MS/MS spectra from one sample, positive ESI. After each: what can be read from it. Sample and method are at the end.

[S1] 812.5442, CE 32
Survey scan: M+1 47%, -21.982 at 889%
629.4755 [100.0] | 812.5411 [89.7] "precursor" | 184.0729 [72.8] | 86.0963 [37.8] "C5H12N+"
753.4677 [18.1] "C39H71NaO10P+ (loss of C3H9N)" | 146.9814 [10.3] "C2H5NaO4P+" | 124.9995 [8.2] | 630.4780 [7.0]
794.5179 [5.4] | 67.0541 [4.3] "C5H7+" | 81.0698 [4.2] "C6H9+" | 313.2730 [4.2] "C19H37O3+"
71.0729 [4.1] | 95.0854 [4.0] "C7H11+" | 671.4901 [3.6] | 653.4783 [3.3]
57.0700 [3.3] | 60.0809 [3.2]
Best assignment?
A weak lead: PC 34:2;O2, C42H80NO10P, [M+Na]+. Eluted at 7.0 min.

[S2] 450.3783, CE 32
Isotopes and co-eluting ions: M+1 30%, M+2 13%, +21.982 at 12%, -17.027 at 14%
415.3410 [100.0] "C24H47O5+ (loss of H2O + NH3)" | 341.3046 [59.4] "C21H41O3+ (loss of C3H11NO3)" | 57.0336 [20.0] "C3H5O+" | 57.0700 [19.4] "C4H9+"
75.0440 [17.7] "C3H7O2+" | 71.0854 [17.1] "C5H11+" | 95.0854 [14.3] "C7H11+" | 131.0700 [10.4] "C6H11O3+"
85.1010 [9.0] "C6H13+" | 109.1010 [8.8] "C8H13+" | 81.0698 [8.2] "C6H9+" | 97.1011 [7.1] "C7H13+"
83.0854 [7.0] "C6H11+" | 267.2681 [6.5] | 137.0592 [5.4] "C8H9O2+" | 69.0697 [5.1] "C5H9+"
67.0541 [4.9] "C5H7+" | 123.1165 [4.1]
Which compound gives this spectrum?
Tentatively 3-(2,3-Dihydroxypropoxy)-2-hydroxypropyl stearate, CCCCCCCCCCCCCCCCCC(=O)OCC(O)COCC(O)CO or a related isomer (C24H48O6, [M+NH4]+). Eluted at 7.0 min.
Possible structures for C24H48O6 [M+NH4]+ (probability): 3-(2,3-Dihydroxypropoxy)-2-hydroxypropyl stearate, CCCCCCCCCCCCCCCCCC(=O)OCC(O)COCC(O)CO 0.54; CCCCCCCCCCCCCCCCCC(=O)OC(CO)COCC(O)CO 0.09; CC(C)CCCCCCCCCCCCCCC(=O)OCC(O)COCC(O)CO 0.05; [2-(2,3-dihydroxypropoxy)-3-hydroxypropyl] octadecanoate, CCCCCCCCCCCCCCCCCC(=O)OCC(CO)OCC(O)CO 0.03; none of these 0.29

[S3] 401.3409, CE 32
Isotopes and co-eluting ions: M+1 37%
401.3405 [100.0] "precursor" | 383.3300 [28.6] "C27H43O+ (loss of H2O)" | 97.0646 [23.3] "C6H9O+" | 177.1269 [15.5] "C12H17O+"
95.0853 [8.6] "C7H11+" | 149.0957 [6.9] "C10H13O+" | 81.0697 [6.6] "C6H9+" | 365.3196 [5.4] "C27H41+ (loss of 2 H2O)"
109.1009 [4.6] "C8H13+" | 69.0698 [4.5] "C5H9+" | 121.0645 [3.7] "C8H9O+" | 159.1164 [3.7] "C12H15+"
107.0853 [3.6] "C8H11+" | 57.0699 [3.6] "C4H9+" | 71.0854 [3.5] "C5H11+" | 83.0854 [3.3] "C6H11+"
133.1008 [3.1] "C10H13+" | 119.0852 [3.1] "C9H11+"
What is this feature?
Tentatively 7-alpha-hydroxy-4-cholesten-3-one, CC(C)CCCC(C)C1CCC2C3C(O)CC4=CC(=O)CCC4(C)C3CCC12C (C27H44O2, [M+H]+). Likely class: Steroids and steroid derivatives. Eluted at 7.0 min.
Possible structures for C27H44O2 [M+H]+ (probability): 7-alpha-hydroxy-4-cholesten-3-one, CC(C)CCCC(C)C1CCC2C3C(O)CC4=CC(=O)CCC4(C)C3CCC12C 0.53; CC(C)CCCC(C)C1CC(O)C2C3CC=C4CC(=O)CCC4(C)C3CCC12C 0.08; CC(C)CCCC(C)C1CCC2C3CC(O)C4=CC(=O)CCC4(C)C3CCC12C 0.06; CC(C)CCCC(C)C1CCC2C3CCC4=CC(=O)CCC4(C)C3C(O)CC12C 0.05; CC(C)CCCC(C)C1CCC2C3CCC4=CC(=O)CC(O)C4(C)C3CCC12C 0.04; none of these 0.24

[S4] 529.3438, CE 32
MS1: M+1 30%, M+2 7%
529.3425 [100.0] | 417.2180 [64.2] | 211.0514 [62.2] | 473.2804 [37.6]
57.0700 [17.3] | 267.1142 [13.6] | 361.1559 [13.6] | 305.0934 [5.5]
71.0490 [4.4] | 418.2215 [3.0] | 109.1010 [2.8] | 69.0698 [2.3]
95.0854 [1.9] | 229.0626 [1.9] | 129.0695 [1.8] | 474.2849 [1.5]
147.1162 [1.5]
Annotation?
Mass differences fit C4H8 to 473.2804. Small ions: 57.0700 C4H9+. Eluted at 7.0 min.

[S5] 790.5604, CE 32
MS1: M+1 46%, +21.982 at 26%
184.0727 [100.0] "C5H15NO4P+" | 790.5592 [24.1] "precursor" | 86.0962 [20.1] "C5H12N+" | 124.9995 [12.1] "C2H6O4P+"
60.0808 [4.4] "C3H10N+" | 690.4711 [3.0] | 772.5475 [2.4]
What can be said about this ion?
A weak lead: PC 34:2;O2, C42H80NO10P, [M+H]+. Eluted at 7.0 min.

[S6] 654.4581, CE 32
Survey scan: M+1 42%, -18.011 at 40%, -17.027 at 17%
109.1010 [100.0] "C8H13+" | 81.0698 [80.6] "C6H9+" | 95.0853 [57.5] "C7H11+" | 95.0490 [54.2] "C6H7O+"
69.0698 [52.3] "C5H9+" | 123.1166 [47.7] | 109.0647 [47.2] "C7H9O+" | 83.0490 [44.1] "C5H7O+"
57.0700 [43.4] "C4H9+" | 125.0594 [36.0] "C7H9O2+" | 67.0541 [34.0] "C5H7+" | 123.0801 [33.6]
71.0855 [31.0] "C5H11+" | 83.0853 [28.8] "C6H11+" | 137.0595 [27.8] "C8H9O2+" | 99.0804 [27.4] "C6H11O+"
239.2361 [26.1] "C16H31O+" | 107.0854 [26.0] "C8H11+"
Best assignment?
Best ion formula, uncertain: C36H64NO9+. Eluted at 7.0 min.

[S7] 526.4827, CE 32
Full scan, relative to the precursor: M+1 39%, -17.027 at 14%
85.0283 [100.0] "C4H5O2+" | 491.4450 [86.3] "C32H59O3+ (loss of H2O + NH3)" | 473.4343 [73.4] "C32H57O2+ (loss of 2 H2O + NH3)" | 123.0802 [52.0]
109.1011 [51.6] "C8H13+" | 69.0698 [46.6] "C5H9+" | 95.0854 [42.1] "C7H11+" | 123.1166 [29.8]
83.0854 [28.1] "C6H11+" | 81.0697 [25.7] "C6H9+" | 97.1011 [21.6] "C7H13+" | 57.0700 [20.1] "C4H9+"
137.1322 [19.5] "C10H17+" | 151.1482 [18.6] "C11H19+" | 60.0809 [16.1] | 111.1167 [14.5] "C8H15+"
71.0855 [13.9] "C5H11+" | 184.0727 [13.9]
What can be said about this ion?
Likely formula C32H60O4 ([M+NH4]+, ion C32H64NO4+). Eluted at 7.0 min.
Possible structures for C32H60O4 [M+NH4]+ (probability): [4,5-dimethyl-1-(6-oxooxan-2-yl)tricosan-2-yl] acetate, CCCCCCCCCCCCCCCCCCC(C)C(C)CC(CC1CCCC(=O)O1)OC(C)=O 0.10; none of these 0.90

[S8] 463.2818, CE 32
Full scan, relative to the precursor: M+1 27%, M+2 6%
463.2838 [100.0] "precursor" | 177.0312 [12.9] "C8H10KO2+" | 69.0697 [12.2] "C5H9+" | 109.1011 [12.0] "C8H13+"
95.0852 [9.6] "C7H11+" | 83.0854 [8.1] "C6H11+" | 123.1163 [7.5] | 57.0700 [5.2] "C4H9+"
81.0698 [5.0] "C6H9+" | 97.1007 [4.5] "C7H13+" | 151.1477 [4.1] "C11H19+" | 207.0617 [4.0]
111.1164 [3.9] "C8H15+" | 71.0853 [3.5] "C5H11+" | 85.1007 [3.5] "C6H13+" | 55.0543 [3.5] "C4H7+"
107.0848 [3.3] "C8H11+" | 137.1317 [3.3] "C10H17+"
Identity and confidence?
Likely formula C25H44O5 ([M+K]+, ion C25H44KO5+). Another ion of the same compound would help confirm this. Eluted at 7.0 min.

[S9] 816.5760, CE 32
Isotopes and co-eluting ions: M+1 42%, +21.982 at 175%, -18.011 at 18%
184.0728 [100.0] "C5H15NO4P+" | 86.0963 [19.3] "C5H12N+" | 816.5752 [19.2] "precursor" | 124.9995 [11.7] "C2H6O4P+"
798.5633 [7.0] "C44H81NO9P+ (loss of H2O)" | 60.0808 [4.3] "C3H10N+" | 185.0762 [3.1] | 104.1068 [2.5]
Identity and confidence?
Best ion formula, uncertain: C44H83NO10P+. Likely class: Glycerophospholipids. Eluted at 7.0 min.

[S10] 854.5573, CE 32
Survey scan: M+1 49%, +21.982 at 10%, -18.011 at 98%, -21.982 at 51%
184.0728 [100.0] "C5H15NO4P+" | 854.5516 [38.2] "precursor" | 86.0963 [24.4] "C5H12N+" | 124.9995 [12.5] "C2H6O4P+"
836.5442 [4.8] "C46H79NO10P+ (loss of H2O)" | 60.0808 [4.5] "C3H10N+" | 671.4807 [4.0] | 104.1068 [2.7]
795.4714 [2.4] | 185.0764 [2.3]
Best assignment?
A weak lead: PC 38:6;O3, C46H80NO11P, [M+H]+. Eluted at 7.0 min.

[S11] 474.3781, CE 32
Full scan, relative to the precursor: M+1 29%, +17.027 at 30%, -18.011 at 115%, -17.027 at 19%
57.0700 [100.0] "C4H9+" | 83.0490 [92.7] "C5H7O+" | 95.0854 [85.6] "C7H11+" | 95.0490 [83.8] "C6H7O+"
397.2945 [83.8] "C23H41O5+ (loss of C3H11NO)" | 239.2368 [77.4] "C16H31O+" | 151.0752 [73.5] "C9H11O2+" | 71.0854 [72.9] "C5H11+"
81.0697 [70.9] "C6H9+" | 99.0438 [63.2] "C5H7O2+" | 83.0853 [55.4] "C6H11+" | 109.1009 [54.7] "C8H13+"
67.0541 [48.3] "C5H7+" | 69.0698 [47.3] "C5H9+" | 85.1011 [45.7] "C6H13+" | 141.0542 [45.6] "C7H9O3+"
109.0646 [38.9] "C7H9O+" | 123.1165 [36.7]
Annotation?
Likely formula C26H48O6 ([M+NH4]+, ion C26H52NO6+). Eluted at 7.1 min.

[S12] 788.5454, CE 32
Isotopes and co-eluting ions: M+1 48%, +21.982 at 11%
184.0728 [100.0] "C5H15NO4P+" | 788.5441 [33.3] "precursor" | 86.0963 [21.4] "C5H12N+" | 124.9995 [11.7] "C2H6O4P+"
60.0808 [4.7] "C3H10N+" | 104.1067 [2.0]
What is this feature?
Probably PS 36:2, C42H78NO10P, as [M+H]+. Eluted at 7.1 min.

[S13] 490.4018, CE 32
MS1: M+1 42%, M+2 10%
490.4005 [100.0] "precursor" | 86.0963 [32.0] "C5H12N+" | 124.9995 [30.5] "C2H6O4P+" | 184.0729 [17.3] "C5H15NO4P+"
60.0808 [7.6] "C3H10N+" | 95.0854 [4.5] "C7H11+" | 71.0729 [3.2] | 69.0698 [3.2] "C5H9+"
109.1009 [3.2] "C8H13+" | 455.3346 [3.2] | 81.0698 [3.1] "C6H9+" | 57.0700 [2.6] "C4H9+"
83.0855 [2.2] "C6H11+" | 98.9839 [2.1] "H4O4P+" | 123.1165 [2.1] | 97.0646 [2.1] "C6H9O+"
341.3050 [2.1] | 123.0803 [1.9]
Best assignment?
Best ion formula, uncertain: C27H57NO4P+. Eluted at 7.1 min.
Possible structures for C27H57NO4P [M]+ (probability): CCCCCCCCCCCC=CCCCCCCCCCOP(=O)(O)OCC[N+](C)(C)C 0.14; none of these 0.86

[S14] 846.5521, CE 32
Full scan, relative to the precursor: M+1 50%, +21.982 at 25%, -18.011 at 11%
184.0729 [100.0] "C5H15NO4P+" | 86.0963 [19.0] "C5H12N+" | 846.5510 [15.0] "precursor" | 124.9996 [10.6] "C2H6O4P+"
828.5536 [6.3] | 686.4393 [5.3] "C36H65NO9P+ (loss of C8H16O3)" | 60.0808 [3.9] | 700.4547 [2.0]
Best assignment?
A weak lead: PC 36:4;O4, C44H80NO12P, [M+H]+. Eluted at 7.0 min.

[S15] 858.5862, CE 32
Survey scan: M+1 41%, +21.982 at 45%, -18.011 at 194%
184.0728 [100.0] "C5H15NO4P+" | 858.5854 [30.0] "precursor" | 86.0963 [22.4] "C5H12N+" | 124.9995 [11.9] "C2H6O4P+"
840.5741 [6.5] "C46H83NO10P+ (loss of H2O)" | 60.0808 [4.5] "C3H10N+" | 185.0762 [3.4] | 104.1068 [3.0]
Which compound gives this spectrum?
Likely formula C46H84NO11P ([M+H]+, ion C46H85NO11P+). Eluted at 7.1 min.
Possible structures for C46H84NO11P [M+H]+ (probability): CCC=CCC(C=CC1C2CC(OO2)C1CC=CCCCC(=O)OC(COCCCCCCCCCCCCCCCCCC)COP(=O)([O-])OCC[N+](C)(C)C)OO 0.05; CCCCCCCCCCCCCCCCCC(=O)OCC(COP(=O)([O-])OCC[N+](C)(C)C)OC(=O)CCCC=CCC1C(O)CC(=O)C1C=CC(O)CCCCC 0.04; none of these 0.91

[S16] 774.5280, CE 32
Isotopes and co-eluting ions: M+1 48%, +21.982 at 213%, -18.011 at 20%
184.0728 [100.0] "C5H15NO4P+" | 615.4984 [26.3] "C39H67O5+ (loss of C2H10NO5P)" | 756.5219 [25.2] | 86.0963 [20.9] "C5H12N+"
774.5334 [16.4] "precursor" | 124.9995 [12.5] "C2H6O4P+" | 67.0542 [6.5] "C5H7+" | 185.0764 [6.3]
81.0698 [5.8] "C6H9+" | 633.5068 [5.1] "C39H69O6+ (loss of C2H8NO4P)" | 60.0808 [5.0] "C3H10N+" | 95.0854 [4.9] "C7H11+"
69.0697 [4.8] "C5H9+" | 738.5049 [4.7] "C41H73NO8P+ (loss of 2 H2O)" | 277.2161 [4.6] "C18H29O2+" | 71.0854 [4.3] "C5H11+"
93.0697 [4.1] "C7H9+" | 83.0853 [2.8]
What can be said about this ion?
Best ion formula, uncertain: C41H77NO10P+. Eluted at 7.1 min.

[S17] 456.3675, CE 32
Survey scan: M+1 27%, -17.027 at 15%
159.1012 [100.0] "C8H15O3+" | 337.2733 [63.4] "C21H37O3+ (loss of C5H13NO2)" | 421.3297 [53.8] "C26H45O4+ (loss of H2O + NH3)" | 57.0700 [31.7] "C4H9+"
81.0698 [19.5] "C6H9+" | 95.0854 [19.2] "C7H11+" | 85.0645 [18.0] "C5H9O+" | 85.0283 [17.4] "C4H5O2+"
165.0907 [13.4] "C10H13O2+" | 69.0698 [12.3] "C5H9+" | 67.0541 [12.0] "C5H7+" | 109.1009 [11.4] "C8H13+"
151.0747 [9.5] "C9H11O2+" | 83.0854 [9.3] "C6H11+" | 71.0855 [8.9] "C5H11+" | 263.2369 [7.6] "C18H31O+ (loss of C8H19NO4)"
57.0336 [7.3] "C3H5O+" | 123.1165 [6.9]
What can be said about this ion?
Best ion formula, uncertain: C26H50NO5+. Eluted at 7.1 min.

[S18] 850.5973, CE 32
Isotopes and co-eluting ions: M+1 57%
184.0729 [100.0] "C5H15NO4P+" | 850.6004 [27.7] "precursor" | 86.0963 [20.9] "C5H12N+" | 124.9995 [11.9] "C2H6O4P+"
60.0808 [4.5] "C3H10N+" | 185.0978 [2.8]
What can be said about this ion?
Likely formula C48H84NO9P ([M+H]+, ion C48H85NO9P+). Likely class: Glycerophospholipids. Eluted at 7.0 min.

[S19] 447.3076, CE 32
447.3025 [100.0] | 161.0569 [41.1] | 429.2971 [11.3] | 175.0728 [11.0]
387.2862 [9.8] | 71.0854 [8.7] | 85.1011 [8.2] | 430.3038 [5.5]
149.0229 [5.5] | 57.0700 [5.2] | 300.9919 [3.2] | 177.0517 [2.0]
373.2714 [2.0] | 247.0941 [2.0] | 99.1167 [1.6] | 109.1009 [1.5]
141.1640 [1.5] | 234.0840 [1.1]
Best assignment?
Formula candidates: C25H44NaO5+ 0.64. If right, neutral C25H44O5, [M+Na]+. If C25H44NaO5+: fragment formulas: 429.2971 C25H42NaO4+, 247.0941 C12H16NaO4+, 177.0517 C8H10NaO3+, 175.0728 C9H12NaO2+, 161.0569 C8H10NaO2+, 149.0229 C8H5O3+, 85.1011 C6H13+, 71.0854 C5H11+, 57.0700 C4H9+. The spectrum may be mixed. Eluted at 7.0 min.

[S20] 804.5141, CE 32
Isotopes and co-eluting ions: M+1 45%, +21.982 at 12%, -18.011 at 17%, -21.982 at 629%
184.0728 [100.0] | 86.0963 [22.6] "C5H12N+" | 124.9995 [11.4] | 621.4487 [11.3]
754.5393 [6.0] | 313.2736 [5.6] "C19H37O3+" | 663.4956 [5.4] | 772.5498 [4.9]
645.4871 [4.4] | 60.0808 [4.2] "C3H10N+" | 91.0540 [4.0] "C7H7+" | 81.0698 [3.9]
67.0542 [3.9] | 786.5620 [3.8] | 95.0854 [3.8] | 79.0541 [3.4]
491.3715 [3.0] | 93.0696 [3.0]
What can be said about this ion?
Best ion formula, uncertain: C43H76NNaO9P+. Another ion of the same compound would help confirm this. Eluted at 7.1 min.

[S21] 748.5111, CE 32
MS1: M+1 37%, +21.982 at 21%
589.4821 [100.0] "C37H65O5+ (loss of C2H10NO5P)" | 730.5026 [40.3] "C39H73NO9P+ (loss of H2O)" | 71.0854 [25.6] "C5H11+" | 184.0729 [25.5] "C5H15NO4P+"
277.2157 [23.4] "C18H29O2+" | 81.0698 [22.4] "C6H9+" | 95.0853 [19.0] "C7H11+" | 67.0542 [18.9] "C5H7+"
607.4905 [18.0] "C37H67O6+ (loss of C2H8NO4P)" | 57.0700 [17.7] "C4H9+" | 748.5159 [16.1] "precursor" | 339.2888 [13.4] "C21H39O3+"
109.1009 [12.1] "C8H13+" | 93.0698 [11.9] "C7H9+" | 69.0698 [10.8] "C5H9+" | 83.0854 [10.8] "C6H11+"
99.0802 [9.2] "C6H11O+" | 712.4933 [9.2] "C39H71NO8P+ (loss of 2 H2O)"
Annotation?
Best ion formula, uncertain: C39H75NO10P+. A better scan would help confirm this. Eluted at 7.0 min.

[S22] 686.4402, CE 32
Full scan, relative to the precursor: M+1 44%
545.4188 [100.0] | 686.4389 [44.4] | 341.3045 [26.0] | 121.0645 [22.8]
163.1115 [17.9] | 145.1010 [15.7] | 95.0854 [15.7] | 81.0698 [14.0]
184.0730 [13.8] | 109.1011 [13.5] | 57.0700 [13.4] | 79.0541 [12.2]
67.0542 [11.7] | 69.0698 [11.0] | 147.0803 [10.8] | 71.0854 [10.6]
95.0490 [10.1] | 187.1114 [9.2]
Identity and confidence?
Mass differences fit C2H8NO4P to 545.4188. Small ions: 145.1010 C11H13+, 109.1011 C8H13+, 95.0854 C7H11+, 81.0698 C6H9+, 79.0541 C6H7+, 71.0854 C5H11+, 69.0698 C5H9+, 67.0542 C5H7+, 57.0700 C4H9+. Formula candidates: C36H65NO9P+ 0.39. Eluted at 7.0 min.

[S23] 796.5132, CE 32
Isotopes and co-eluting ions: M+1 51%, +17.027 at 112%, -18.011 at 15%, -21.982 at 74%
184.0728 [100.0] | 637.4828 [32.4] | 86.0963 [23.0] "C5H12N+" | 778.5250 [18.4]
124.9996 [12.5] | 81.0698 [8.4] "C6H9+" | 613.4421 [7.6] | 655.4916 [6.8]
91.0541 [6.6] "C7H7+" | 313.2737 [6.3] "C19H37O3+" | 79.0540 [5.9] "C6H7+" | 67.0542 [5.7] "C5H7+"
57.0700 [5.7] "C4H9+" | 105.0697 [5.7] "C8H9+" | 95.0853 [5.6] "C7H11+" | 60.0808 [4.8] "C3H10N+"
760.4953 [4.3] | 93.0697 [4.3] "C7H9+"
Which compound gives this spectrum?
Best ion formula, uncertain: C41H76NNaO10P+. Another ion of the same compound would help confirm this. Eluted at 7.0 min.

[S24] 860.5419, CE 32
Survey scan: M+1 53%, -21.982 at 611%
860.5413 [100.0] "precursor" | 677.4752 [83.6] | 184.0728 [79.7] | 86.0963 [39.9] "C5H12N+"
801.4668 [20.7] "C43H71NaO10P+ (loss of C3H9N)" | 124.9995 [11.8] | 146.9816 [7.4] "C2H5NaO4P+" | 842.5917 [7.4]
678.4777 [5.3] | 71.0729 [5.0] | 60.0808 [3.6] "C3H10N+" | 185.0765 [3.3]
95.0853 [2.8] | 67.0542 [2.5] | 91.0540 [2.4] | 104.1068 [2.3]
81.0696 [2.0] | 802.4708 [2.0]
What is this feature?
Best ion formula, uncertain: C46H80NNaO10P+. Likely class: Glycerophospholipids. A better scan would help confirm this. Eluted at 7.0 min.

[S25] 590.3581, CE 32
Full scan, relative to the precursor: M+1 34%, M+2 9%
590.3552 [100.0] "precursor" | 104.1068 [80.3] "C5H14NO+" | 86.0963 [17.0] "C5H12N+" | 531.2784 [16.4]
109.1009 [7.9] "C8H13+" | 184.0734 [3.0] | 60.0808 [2.7] | 69.0698 [2.1]
71.0729 [2.1] | 127.1113 [2.0] | 95.0855 [1.6]
Which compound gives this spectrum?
Probably PC O-20:0, C28H58NO7P, as [M+K]+. Another ion of the same compound would help confirm this. Eluted at 7.0 min.

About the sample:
Organism: Mus musculus
Acquired on: Thermo Q Exactive HF hybrid Orbitrap
Run details: material: liver; medium: standard chow diet
Project: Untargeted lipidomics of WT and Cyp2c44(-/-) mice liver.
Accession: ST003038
